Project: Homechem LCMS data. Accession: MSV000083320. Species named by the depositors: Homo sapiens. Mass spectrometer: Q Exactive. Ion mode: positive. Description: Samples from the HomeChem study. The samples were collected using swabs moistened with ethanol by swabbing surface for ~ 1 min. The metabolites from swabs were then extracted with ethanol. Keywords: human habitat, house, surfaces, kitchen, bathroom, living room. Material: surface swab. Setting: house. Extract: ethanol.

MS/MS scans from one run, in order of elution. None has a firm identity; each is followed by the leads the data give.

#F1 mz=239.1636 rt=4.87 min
strong (>30%): 211.206 95.085 [C7H11+] 81.070 [C6H9+] 81.034 [C5H5O+] 193.122 [C12H17O2+] 109.101 [C8H13+] 83.086 [C6H11+]
medium (5-30%): 95.049 [C6H7O+] 91.054 [C7H7+] 119.086 [C9H11+] 133.101 [C10H13+] 147.117 [C11H15+] 121.101 105.070 [C8H9+] 157.101 [C12H13+] 175.112 [C12H15O+] 109.065 [C7H9O+] 123.117 [C9H15+]
Interpretation: The ion is C14H23O3+. (p = 1.00)

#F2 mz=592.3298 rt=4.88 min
strong (>30%): 227.128 [C12H19O4+] 189.112 [C9H17O4+] 125.096
medium (5-30%): 387.201 [C19H31O8+] 97.101 [C7H13+] 245.138 [C12H21O5+] 415.233 [C21H35O8+] 213.112 [C11H17O4+] 539.283 [C28H43O10+] 399.238 [C21H35O7+] 143.070 [C7H11O3+] 397.222 [C21H33O7+] 199.096 [C10H15O4+] 369.191 [C19H29O7+] 171.102 [C9H15O3+] 557.294 [C28H45O11+] 83.086 [C6H11+] 153.091 [C9H13O2+]
Interpretation: Tentative composition C28H50NO12+.

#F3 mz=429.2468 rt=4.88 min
strong (>30%): 83.086 [C6H11+] 125.096 97.101 [C7H13+] 111.080 [C7H11O+] 429.248 [C22H37O8+ precursor] 157.086 [C8H13O3+] 139.075 [C8H11O2+] 227.128 [C12H19O4+] 189.112 [C9H17O4+]
medium (5-30%): 203.128 [C10H19O4+] 107.086 [C8H11+] 93.070 [C7H9+] 79.054 [C6H7+] 95.086 [C7H11+] 121.065 [C8H9O+] 157.122 [C9H17O2+] 135.080 129.091 [C7H13O2+]
Interpretation: Tentative composition C22H37O8+. (p = 0.80)

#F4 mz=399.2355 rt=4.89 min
strong (>30%): 109.101 [C8H13+] 125.096 97.101 [C7H13+] 399.238 [C21H35O7+ precursor] 189.112 [C9H17O4+] 95.085 [C7H11+]
medium (5-30%): 83.086 [C6H11+] 81.070 [C6H9+] 107.086 [C8H11+] 227.127 [C12H19O4+] 137.096 [C9H13O+] 93.070 [C7H9+] 155.106 [C9H15O2+] 119.085 [C9H11+] 79.054 [C6H7+] 171.101 [C9H15O3+] 111.080 [C7H11O+] 135.080
Interpretation: Ion C21H35O7+, likely [M+H]+ of C21H34O7; structure open. (p = 0.72)

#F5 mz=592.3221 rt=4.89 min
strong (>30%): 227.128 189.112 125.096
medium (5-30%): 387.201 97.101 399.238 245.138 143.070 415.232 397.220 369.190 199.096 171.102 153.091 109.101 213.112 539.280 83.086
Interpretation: Small ions: 171.102 C9H15O3+, 143.070 C7H11O3+, 109.101 C8H13+, 97.101 C7H13+, 83.086 C6H11+. Ranked ion formulas (unconfirmed): C30H46N3O9+ (93% of fragment height).

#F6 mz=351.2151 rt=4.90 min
strong (>30%): 351.215 [C18H32NaO5+ precursor]
medium (5-30%): 93.070 [C7H9+] 95.086 [C7H11+] 81.070 [C6H9+] 107.086 [C8H11+] 139.112 [C9H15O+] 133.101 [C10H13+] 123.080 105.070 [C8H9+] 121.101 119.085 [C9H11+] 99.044 [C5H7O2+] 135.117 [C10H15+] 147.117 [C11H15+] 163.111 [C11H15O+] 109.065 [C7H9O+] 125.096 111.080 [C7H11O+]
Interpretation: Tentative composition C18H32NaO5+. (p = 0.58)

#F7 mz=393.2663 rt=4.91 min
strong (>30%): 205.122 [C13H17O2+] 223.133 [C13H19O3+] 99.044 [C5H7O2+] 393.263 [C23H37O5+ precursor]
medium (5-30%): 109.065 [C7H9O+] 125.096 375.255 163.112 [C11H15O+] 119.085 [C9H11+] 123.080 145.101 [C11H13+] 107.085 [C8H11+] 95.086 [C7H11+] 187.111 [C13H15O+] 183.138 [C11H19O2+] 137.096 [C9H13O+] 93.070 [C7H9+] 97.065 [C6H9O+]
Interpretation: Tentative composition C23H37O5+. (p = 0.78)

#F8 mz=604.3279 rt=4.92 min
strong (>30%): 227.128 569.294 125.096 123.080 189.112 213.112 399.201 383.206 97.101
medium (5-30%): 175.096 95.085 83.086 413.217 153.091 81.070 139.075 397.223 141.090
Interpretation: Small ions: 97.101 C7H13+, 95.085 C7H11+, 83.086 C6H11+, 81.070 C6H9+.

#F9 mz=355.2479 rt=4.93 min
strong (>30%): 281.211 [C17H29O3+] 263.200 [C17H27O2+] 151.112 [C10H15O+]
medium (5-30%): 83.086 [C6H11+] 95.085 [C7H11+] 125.096 97.101 [C7H13+] 109.101 [C8H13+] 99.080 [C6H11O+] 355.248 [C20H35O5+ precursor] 111.080 [C7H11O+] 155.106 [C9H15O2+] 175.097 [C8H15O4+] 93.070 [C7H9+] 137.096 [C9H13O+] 139.075 [C8H11O2+] 107.085 [C8H11+] 81.070 [C6H9+]
Interpretation: Ion C20H35O5+, likely [M+H]+ of C20H34O5; structure open. (p = 0.81)

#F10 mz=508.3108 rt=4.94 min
strong (>30%): 473.274 [C24H41O9+] 125.096 173.117 [C9H17O3+] 109.101 [C8H13+] 275.149 [C13H23O6+] 217.143 [C11H21O4+] 227.128 [C12H19O4+] 273.169 [C14H25O5+] 97.101 [C7H13+] 189.112 [C9H17O4+]
medium (5-30%): 155.106 [C9H15O2+] 107.085 [C8H11+] 153.091 [C9H13O2+] 135.080 171.102 [C9H15O3+] 427.233 [C22H35O8+] 229.144 [C12H21O4+] 257.138 [C13H21O5+]
Interpretation: Ion C24H46NO10+, likely [M+NH4]+ of C24H42O10; structure open. (p = 0.86)

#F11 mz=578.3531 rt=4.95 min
strong (>30%): 227.128 [C12H19O4+] 125.096 189.112 [C9H17O4+] 97.101 [C7H13+] 83.086 [C6H11+] 213.112 [C11H17O4+] 373.221 [C19H33O7+] 355.211 [C19H31O6+] 175.096 [C8H15O4+] 525.304 [C28H45O9+] 245.138 [C12H21O5+] 543.316 [C28H47O10+] 111.080 [C7H11O+]
medium (5-30%): 401.216 [C20H33O8+] 171.102 [C9H15O3+] 387.238 [C20H35O7+] 157.086 [C8H13O3+] 107.085 [C8H11+]
Interpretation: Tentative composition C28H52NO11+.

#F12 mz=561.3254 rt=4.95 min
strong (>30%): 125.096 189.112 [C9H17O4+] 227.128 [C12H19O4+] 97.101 [C7H13+] 83.086 [C6H11+] 175.096 [C8H15O4+] 213.112 [C11H17O4+] 355.211 [C19H31O6+] 111.081 [C7H11O+] 373.222 [C19H33O7+] 525.306 [C28H45O9+] 245.138 [C12H21O5+]
medium (5-30%): 543.316 [C28H47O10+] 401.216 [C20H33O8+] 387.237 [C20H35O7+] 157.086 [C8H13O3+] 369.228 [C20H33O6+] 107.086 [C8H11+]
Interpretation: Tentative composition C28H49O11+.

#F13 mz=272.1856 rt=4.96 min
strong (>30%): 100.076 [C5H10NO+]
medium (5-30%): 254.248
weak (<5%): 115.894 115.047
Interpretation: Ion C14H26NO4+, likely [M+H]+ of C14H25NO4; structure open. (p = 0.72)

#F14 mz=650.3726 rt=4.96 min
strong (>30%): 227.128 [C12H19O4+] 189.112 [C9H17O4+] 125.096 97.101 [C7H13+]
medium (5-30%): 445.243 [C22H37O9+] 427.233 [C22H35O8+] 109.101 [C8H13+] 397.222 [C21H33O7+] 399.238 [C21H35O7+] 415.233 [C21H35O8+] 171.102 [C9H15O3+] 173.117 [C9H17O3+] 569.332 [C30H49O10+] 245.138 [C12H21O5+] 155.107 [C9H15O2+] 83.086 [C6H11+] 107.085 [C8H11+] 153.091 [C9H13O2+]
Interpretation: Tentative composition C31H56NO13+.

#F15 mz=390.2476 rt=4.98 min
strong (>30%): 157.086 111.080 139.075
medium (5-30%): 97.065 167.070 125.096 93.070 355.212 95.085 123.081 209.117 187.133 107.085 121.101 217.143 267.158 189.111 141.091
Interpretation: Ranked ion formulas (unconfirmed): C19H36NO7+ (93% of fragment height). Assuming C19H36NO7+: main product ions: 355.212 C19H31O6+, 217.143 C11H21O4+, 209.117 C12H17O3+, 189.111 C9H17O4+, 187.133 C10H19O3+, 167.070 C9H11O3+, 157.086 C8H13O3+, 141.091 C8H13O2+, 139.075 C8H11O2+, 111.080 C7H11O+, 107.085 C8H11+, 97.065 C6H9O+, 95.085 C7H11+, 93.070 C7H9+.

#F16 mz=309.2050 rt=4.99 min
strong (>30%): 291.195 [C18H27O3+] 309.205 [C18H29O4+ precursor]
medium (5-30%): 93.070 [C7H9+] 81.070 [C6H9+] 107.085 [C8H11+] 139.075 [C8H11O2+] 95.085 [C7H11+] 153.091 [C9H13O2+] 109.101 [C8H13+] 95.049 [C6H7O+] 109.065 [C7H9O+] 273.184 [C18H25O2+] 121.101 105.070 [C8H9+] 193.122 [C12H17O2+] 119.085 [C9H11+] 99.080 [C6H11O+] 123.080
Interpretation: A weak lead: FA 18:4;O2, C18H28O4, [M+H]+. (p = 0.56)

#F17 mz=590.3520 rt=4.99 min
strong (>30%): 123.080 227.128 [C12H19O4+] 189.112 [C9H17O4+] 125.096 555.316 [C29H47O10+] 97.101 [C7H13+] 413.216 [C21H33O8+] 369.227 [C20H33O6+] 95.085 [C7H11+] 81.070 [C6H9+] 385.221 [C20H33O7+] 141.091 [C8H13O2+]
medium (5-30%): 187.096 [C9H15O4+] 245.138 [C12H21O5+] 171.102 [C9H15O3+] 83.086 [C6H11+] 107.086 [C8H11+] 151.075 [C9H11O2+]
Interpretation: Tentative composition C29H52NO11+. (p = 0.67)

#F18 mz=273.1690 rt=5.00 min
strong (>30%): 125.096 97.101 [C7H13+] 107.085 [C8H11+] 189.112 [C9H17O4+]
medium (5-30%): 273.168 [C14H25O5+ precursor] 217.143 [C11H21O4+] 135.080 83.086 [C6H11+] 153.091 [C9H13O2+] 79.054 [C6H7+] 171.101 [C9H15O3+] 93.070 [C7H9+] 81.070 [C6H9+] 109.101 [C8H13+] 171.138 [C10H19O2+] 145.101 [C11H13+]
weak (<5%): 111.080 [C7H11O+] 143.106
Interpretation: Ion C14H25O5+, likely [M+H]+ of C14H24O5; structure open. (p = 0.84)

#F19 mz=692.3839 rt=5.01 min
strong (>30%): 227.128 [C12H19O4+] 125.096 97.101 [C7H13+] 189.112 [C9H17O4+] 487.252 [C24H39O10+]
medium (5-30%): 639.336 [C33H51O12+] 415.233 [C21H35O8+] 107.085 [C8H11+] 469.246 657.349 [C33H53O13+] 133.101 [C10H13+] 161.096 [C11H13O+] 171.101 [C9H15O3+] 179.107 [C11H15O2+] 153.091 [C9H13O2+] 109.101 [C8H13+] 397.223 [C21H33O7+] 81.070 [C6H9+]
Interpretation: Ion C33H58NO14+, likely [M+NH4]+ of C33H54O14; structure open. This scan alone may not settle the call. (p = 0.75)

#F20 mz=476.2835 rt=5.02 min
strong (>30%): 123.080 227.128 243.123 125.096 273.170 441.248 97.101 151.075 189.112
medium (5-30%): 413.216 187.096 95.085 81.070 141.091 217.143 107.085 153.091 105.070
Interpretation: Mass differences fit H2O + NH3 to 441.248. Small ions: 141.091 C8H13O2+, 107.085 C8H11+, 105.070 C8H9+, 97.101 C7H13+, 95.085 C7H11+, 81.070 C6H9+. Ranked ion formulas (unconfirmed): C23H42NO9+ (100% of fragment height).

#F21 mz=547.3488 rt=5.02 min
strong (>30%): 125.096 97.101 [C7H13+] 189.112 [C9H17O4+] 387.237 [C20H35O7+]
medium (5-30%): 369.226 [C20H33O6+] 107.086 [C8H11+] 83.086 [C6H11+] 143.107 [C8H15O2+] 79.054 [C6H7+] 227.128 [C12H19O4+] 359.243 [C19H35O6+] 245.138 [C12H21O5+] 217.143 [C11H21O4+] 153.091 [C9H13O2+] 81.070 [C6H9+] 529.340 171.102 [C9H15O3+] 511.326 [C28H47O8+]
Interpretation: Ion C28H51O10+, likely [M+H]+ of C28H50O10; structure open. (p = 0.83)

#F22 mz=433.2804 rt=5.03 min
strong (>30%): 217.143 [C11H21O4+] 125.096 97.101 [C7H13+] 107.085 [C8H11+] 415.269 [C22H39O7+] 189.112 [C9H17O4+] 273.169 [C14H25O5+]
medium (5-30%): 83.086 [C6H11+] 153.091 [C9H13O2+] 135.080 79.054 [C6H7+] 81.070 [C6H9+] 171.102 [C9H15O3+] 227.127 [C12H19O4+] 143.106 [C8H15O2+] 93.070 [C7H9+] 369.227 [C20H33O6+] 171.138 [C10H19O2+]
Interpretation: Tentative composition C22H41O8+. (p = 0.88)

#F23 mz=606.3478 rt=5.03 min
strong (>30%): 227.128 [C12H19O4+] 125.096 189.112 [C9H17O4+] 401.217 [C20H33O8+] 213.112 [C11H17O4+] 97.101 [C7H13+] 383.206 [C20H31O7+] 83.086 [C6H11+]
medium (5-30%): 553.300 [C29H45O10+] 415.232 [C21H35O8+] 397.222 [C21H33O7+] 175.096 [C8H15O4+] 171.101 [C9H15O3+] 571.310 [C29H47O11+] 153.091 [C9H13O2+] 157.086 [C8H13O3+] 111.080 [C7H11O+] 245.138 [C12H21O5+]
Interpretation: Tentative composition C29H52NO12+.

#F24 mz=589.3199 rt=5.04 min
strong (>30%): 227.128 [C12H19O4+] 125.096 189.112 [C9H17O4+] 97.101 [C7H13+] 401.217 [C20H33O8+] 213.112 [C11H17O4+] 83.086 [C6H11+] 383.206 [C20H31O7+] 175.096 [C8H15O4+]
medium (5-30%): 397.221 [C21H33O7+] 415.232 [C21H35O8+] 553.299 [C29H45O10+] 153.091 [C9H13O2+] 139.075 [C8H11O2+] 111.080 [C7H11O+] 157.086 [C8H13O3+] 171.102 [C9H15O3+] 571.311 [C29H47O11+]
Interpretation: Tentative composition C29H49O12+.

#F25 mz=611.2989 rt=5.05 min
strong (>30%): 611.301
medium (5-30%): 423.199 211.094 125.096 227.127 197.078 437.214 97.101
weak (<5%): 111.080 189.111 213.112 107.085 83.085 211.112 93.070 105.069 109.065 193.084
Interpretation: Small ions: 109.065 C7H9O+, 107.085 C8H11+, 105.069 C8H9+, 97.101 C7H13+, 93.070 C7H9+, 83.085 C6H11+.
